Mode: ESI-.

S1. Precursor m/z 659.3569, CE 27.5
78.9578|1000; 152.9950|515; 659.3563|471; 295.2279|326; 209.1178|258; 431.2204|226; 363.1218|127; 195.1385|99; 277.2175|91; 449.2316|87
The ion is C33H56O11P-.
Peak assignments: 152.9950: C3H6O5P-; 195.1385: C12H19O2-; 209.1178: C12H17O3-; 277.2175: C18H29O2-; 295.2279: C18H31O3-; 363.1218: C15H24O8P-; 431.2204: C21H36O7P-; 449.2316: C21H38O8P-; 659.3563: C33H56O11P- (precursor)

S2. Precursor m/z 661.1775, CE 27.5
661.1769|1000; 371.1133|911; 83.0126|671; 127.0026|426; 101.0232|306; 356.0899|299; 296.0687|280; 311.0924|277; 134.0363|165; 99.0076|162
Formula candidates: C32H29N4O12-, score 0.10.

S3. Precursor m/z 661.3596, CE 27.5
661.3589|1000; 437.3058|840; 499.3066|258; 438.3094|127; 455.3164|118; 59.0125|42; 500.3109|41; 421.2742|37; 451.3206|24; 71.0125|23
C36H53O11-; most likely C36H54O11 as [M-H]-. No structure assigned.
Peak assignments: 421.2742: C28H37O3-; 437.3058: C29H41O3-; 455.3164: C29H43O4-; 499.3066: C30H43O6-; 661.3589: C36H53O11- (precursor)

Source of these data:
Study organism: Catalpa ovata
Acquired on: Q Exactive
Study: Reference metabolome of Catalpa ovata, several tissues, redundant spectra removed
